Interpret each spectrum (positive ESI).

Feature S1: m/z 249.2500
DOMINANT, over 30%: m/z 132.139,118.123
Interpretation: No annotation. It comes off at 31.6 min.

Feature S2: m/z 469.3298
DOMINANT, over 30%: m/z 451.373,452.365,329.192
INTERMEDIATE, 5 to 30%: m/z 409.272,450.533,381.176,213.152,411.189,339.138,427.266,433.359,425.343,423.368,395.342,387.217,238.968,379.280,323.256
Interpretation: Best ion formula, uncertain: C28H46NaO4+. This ion alone may not settle the call. It comes off at 31.6 min.

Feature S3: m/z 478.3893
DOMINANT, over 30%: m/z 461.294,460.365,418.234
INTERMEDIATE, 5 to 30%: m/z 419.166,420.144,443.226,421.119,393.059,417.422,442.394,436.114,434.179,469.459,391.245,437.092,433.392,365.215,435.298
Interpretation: Best ion formula, uncertain: C29H52NO4+. This scan alone may not settle the call. Some main peaks are unassigned, so the spectrum may be mixed. It comes off at 31.7 min.

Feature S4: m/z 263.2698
DOMINANT, over 30%: m/z 132.139 [C7H18NO+ loss of C7H17NO]
INTERMEDIATE, 5 to 30%: m/z 104.992
Interpretation: Best ion formula, uncertain: C14H35N2O2+. It comes off at 31.9 min.

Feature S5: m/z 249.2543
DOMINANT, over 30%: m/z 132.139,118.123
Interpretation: Small ions: 132.139 C7H18NO+, 118.123 C6H16NO+. It comes off at 32.0 min.

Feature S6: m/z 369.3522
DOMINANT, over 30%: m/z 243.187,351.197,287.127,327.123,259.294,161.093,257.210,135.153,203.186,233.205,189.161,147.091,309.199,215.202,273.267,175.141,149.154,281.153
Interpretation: The ion is C27H45+. This scan alone may not settle the call. Some main peaks are unassigned, so the spectrum may be mixed. It comes off at 32.1 min.

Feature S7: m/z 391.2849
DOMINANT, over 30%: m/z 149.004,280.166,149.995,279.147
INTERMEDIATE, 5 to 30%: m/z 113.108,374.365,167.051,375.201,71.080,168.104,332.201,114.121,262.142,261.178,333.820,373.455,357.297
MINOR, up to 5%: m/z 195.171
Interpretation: Best ion formula, uncertain: C24H39O4+. This scan alone may not settle the call. Some main peaks are unassigned, so the spectrum may be mixed. It comes off at 32.1 min.

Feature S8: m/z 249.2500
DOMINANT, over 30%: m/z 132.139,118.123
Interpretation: No confident match or formula. It comes off at 32.2 min.

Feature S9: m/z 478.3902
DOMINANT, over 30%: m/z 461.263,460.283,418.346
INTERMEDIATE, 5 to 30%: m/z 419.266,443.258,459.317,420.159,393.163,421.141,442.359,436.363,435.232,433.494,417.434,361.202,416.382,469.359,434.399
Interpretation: Best ion formula, uncertain: C29H52NO4+. This scan alone may not settle the call. Some main peaks are unassigned, so the spectrum may be mixed. It comes off at 32.2 min.

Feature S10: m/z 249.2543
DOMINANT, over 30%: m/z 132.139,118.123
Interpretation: Small ions: 132.139 C7H18NO+, 118.123 C6H16NO+. It comes off at 32.4 min.

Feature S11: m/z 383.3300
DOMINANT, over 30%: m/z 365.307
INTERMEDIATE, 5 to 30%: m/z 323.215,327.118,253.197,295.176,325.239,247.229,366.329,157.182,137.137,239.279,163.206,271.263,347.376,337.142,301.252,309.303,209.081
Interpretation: Best ion formula, uncertain: C27H43O+. This scan alone may not settle the call. It comes off at 32.5 min.

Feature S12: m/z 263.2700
DOMINANT, over 30%: m/z 132.139 [C7H18NO+ loss of C7H17NO]
INTERMEDIATE, 5 to 30%: m/z 104.992
Interpretation: Best ion formula, uncertain: C14H35N2O2+. It comes off at 32.6 min.

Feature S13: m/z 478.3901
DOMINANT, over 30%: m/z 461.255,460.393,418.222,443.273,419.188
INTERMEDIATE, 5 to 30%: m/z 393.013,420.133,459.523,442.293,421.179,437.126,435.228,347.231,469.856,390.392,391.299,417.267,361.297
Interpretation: Best ion formula, uncertain: C29H52NO4+. This scan alone may not settle the call. Some main peaks are unassigned, so the spectrum may be mixed. It comes off at 32.6 min.

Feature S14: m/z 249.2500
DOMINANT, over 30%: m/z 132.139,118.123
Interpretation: Unknown. It comes off at 32.9 min.

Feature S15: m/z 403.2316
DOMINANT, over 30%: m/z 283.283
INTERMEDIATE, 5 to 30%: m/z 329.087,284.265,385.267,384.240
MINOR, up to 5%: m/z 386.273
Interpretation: Best ion formula, uncertain: C20H35O8+. This scan alone may not settle the call. Some main peaks are unassigned, so the spectrum may be mixed. It comes off at 33.0 min.

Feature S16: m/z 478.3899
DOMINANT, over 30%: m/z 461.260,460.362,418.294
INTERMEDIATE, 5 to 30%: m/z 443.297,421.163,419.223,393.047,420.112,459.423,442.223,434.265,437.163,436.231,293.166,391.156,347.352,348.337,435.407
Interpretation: Best ion formula, uncertain: C29H52NO4+. This scan alone may not settle the call. Some main peaks are unassigned, so the spectrum may be mixed. It comes off at 33.1 min.

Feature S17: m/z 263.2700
DOMINANT, over 30%: m/z 132.139 [C7H18NO+ loss of C7H17NO]
INTERMEDIATE, 5 to 30%: m/z 104.993
Interpretation: Best ion formula, uncertain: C14H35N2O2+. It comes off at 33.2 min.

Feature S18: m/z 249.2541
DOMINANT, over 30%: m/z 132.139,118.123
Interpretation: Small ions: 132.139 C7H18NO+, 118.123 C6H16NO+. It comes off at 33.3 min.

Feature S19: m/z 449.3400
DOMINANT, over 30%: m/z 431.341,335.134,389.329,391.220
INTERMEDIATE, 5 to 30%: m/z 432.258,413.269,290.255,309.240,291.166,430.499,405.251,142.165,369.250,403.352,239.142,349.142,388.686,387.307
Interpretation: Best ion formula, uncertain: C26H45N2O4+. This scan alone may not settle the call. It comes off at 33.5 min.

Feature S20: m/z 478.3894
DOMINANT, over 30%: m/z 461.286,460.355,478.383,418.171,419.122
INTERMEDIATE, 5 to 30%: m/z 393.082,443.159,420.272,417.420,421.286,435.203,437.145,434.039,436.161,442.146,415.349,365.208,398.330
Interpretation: Best ion formula, uncertain: C29H52NO4+. This scan alone may not settle the call. It comes off at 33.8 min.

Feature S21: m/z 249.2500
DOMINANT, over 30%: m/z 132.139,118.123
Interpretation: No annotation. It comes off at 33.8 min.

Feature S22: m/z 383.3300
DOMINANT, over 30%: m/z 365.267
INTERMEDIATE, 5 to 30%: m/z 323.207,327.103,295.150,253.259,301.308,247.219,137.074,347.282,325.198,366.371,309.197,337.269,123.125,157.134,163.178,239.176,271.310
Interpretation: Best ion formula, uncertain: C27H43O+. This scan alone may not settle the call. It comes off at 33.9 min.

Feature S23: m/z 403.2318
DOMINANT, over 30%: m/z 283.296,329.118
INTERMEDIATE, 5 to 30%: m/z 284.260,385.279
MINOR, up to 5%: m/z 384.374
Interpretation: Best ion formula, uncertain: C20H35O8+. This scan alone may not settle the call. Some main peaks are unassigned, so the spectrum may be mixed. It comes off at 33.9 min.

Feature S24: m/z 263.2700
DOMINANT, over 30%: m/z 132.139 [C7H18NO+ loss of C7H17NO]
INTERMEDIATE, 5 to 30%: m/z 104.992
Interpretation: Best ion formula, uncertain: C14H35N2O2+. It comes off at 34.0 min.

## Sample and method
Mass spectrometer: LTQ Velos ETD
Method: LC-MS/MS lipidomics positive mode
Run type: pooled QC
Data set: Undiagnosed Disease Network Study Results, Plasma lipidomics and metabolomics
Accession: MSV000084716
